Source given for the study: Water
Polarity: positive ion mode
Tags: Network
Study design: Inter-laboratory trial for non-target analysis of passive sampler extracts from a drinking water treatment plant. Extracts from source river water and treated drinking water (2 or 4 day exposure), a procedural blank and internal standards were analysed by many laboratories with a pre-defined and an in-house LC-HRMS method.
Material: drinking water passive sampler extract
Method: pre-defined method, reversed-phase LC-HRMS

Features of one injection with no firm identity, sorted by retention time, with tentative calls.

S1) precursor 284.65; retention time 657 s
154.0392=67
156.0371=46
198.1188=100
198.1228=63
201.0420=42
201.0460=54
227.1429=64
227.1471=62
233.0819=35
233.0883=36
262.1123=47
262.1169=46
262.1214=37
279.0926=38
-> Unassigned.

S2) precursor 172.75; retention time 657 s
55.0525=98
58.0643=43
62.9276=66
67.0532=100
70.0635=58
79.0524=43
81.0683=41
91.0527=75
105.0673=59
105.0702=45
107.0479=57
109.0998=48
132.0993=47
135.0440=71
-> Not annotated.

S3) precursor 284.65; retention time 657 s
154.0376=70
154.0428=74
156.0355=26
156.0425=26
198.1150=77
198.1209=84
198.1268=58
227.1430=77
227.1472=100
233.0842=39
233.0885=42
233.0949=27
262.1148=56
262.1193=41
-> Unassigned.

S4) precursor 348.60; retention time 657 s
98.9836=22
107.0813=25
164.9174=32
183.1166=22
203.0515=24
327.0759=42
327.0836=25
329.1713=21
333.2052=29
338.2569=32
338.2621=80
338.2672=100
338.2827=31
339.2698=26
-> Small ions: 107.0813 C3H11N2O2+.

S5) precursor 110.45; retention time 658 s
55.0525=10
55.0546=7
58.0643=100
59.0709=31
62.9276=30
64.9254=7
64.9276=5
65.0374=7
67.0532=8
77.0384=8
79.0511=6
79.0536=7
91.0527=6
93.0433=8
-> No annotation.

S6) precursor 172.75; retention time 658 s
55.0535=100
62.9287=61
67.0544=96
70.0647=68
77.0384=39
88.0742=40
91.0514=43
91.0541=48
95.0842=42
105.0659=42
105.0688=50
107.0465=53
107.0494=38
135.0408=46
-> No confident match or formula.

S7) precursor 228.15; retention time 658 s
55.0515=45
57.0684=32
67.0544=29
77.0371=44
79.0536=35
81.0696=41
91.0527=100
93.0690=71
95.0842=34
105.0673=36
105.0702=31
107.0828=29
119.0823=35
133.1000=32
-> Small ions: 105.0702 C8H9+, 81.0696 C6H9+, 67.0544 C5H7+.

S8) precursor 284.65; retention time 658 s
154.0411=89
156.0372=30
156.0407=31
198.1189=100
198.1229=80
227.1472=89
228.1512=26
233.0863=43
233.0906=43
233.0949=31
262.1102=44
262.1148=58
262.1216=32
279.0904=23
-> No annotation.

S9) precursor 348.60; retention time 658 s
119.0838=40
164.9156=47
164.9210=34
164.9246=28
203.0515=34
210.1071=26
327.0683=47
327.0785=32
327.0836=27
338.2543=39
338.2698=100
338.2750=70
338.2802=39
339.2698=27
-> No confident match or formula.

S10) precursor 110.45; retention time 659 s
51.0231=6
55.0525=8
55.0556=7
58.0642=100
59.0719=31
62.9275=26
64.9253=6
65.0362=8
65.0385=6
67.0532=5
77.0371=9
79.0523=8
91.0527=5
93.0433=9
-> No annotation.

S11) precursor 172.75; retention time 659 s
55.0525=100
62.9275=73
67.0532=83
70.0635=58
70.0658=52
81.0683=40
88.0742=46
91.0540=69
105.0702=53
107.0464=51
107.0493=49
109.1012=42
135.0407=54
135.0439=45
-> Not annotated.

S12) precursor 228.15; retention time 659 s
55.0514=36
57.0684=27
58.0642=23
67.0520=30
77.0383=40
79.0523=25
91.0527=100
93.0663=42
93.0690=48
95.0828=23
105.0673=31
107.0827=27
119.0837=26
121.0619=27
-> Small ions: 77.0383 C6H5+.

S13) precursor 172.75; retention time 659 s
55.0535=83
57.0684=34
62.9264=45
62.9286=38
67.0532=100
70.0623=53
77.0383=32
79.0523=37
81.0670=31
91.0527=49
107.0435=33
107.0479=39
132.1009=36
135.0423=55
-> Not annotated.

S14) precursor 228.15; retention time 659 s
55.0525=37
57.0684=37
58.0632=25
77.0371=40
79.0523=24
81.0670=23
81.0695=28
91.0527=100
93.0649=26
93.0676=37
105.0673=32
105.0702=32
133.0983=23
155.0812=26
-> Small ions: 105.0702 C8H9+, 81.0695 C6H9+.

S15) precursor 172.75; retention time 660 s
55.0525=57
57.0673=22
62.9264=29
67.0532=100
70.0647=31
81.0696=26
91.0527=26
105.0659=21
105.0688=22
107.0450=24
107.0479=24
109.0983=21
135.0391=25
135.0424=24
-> Unassigned.
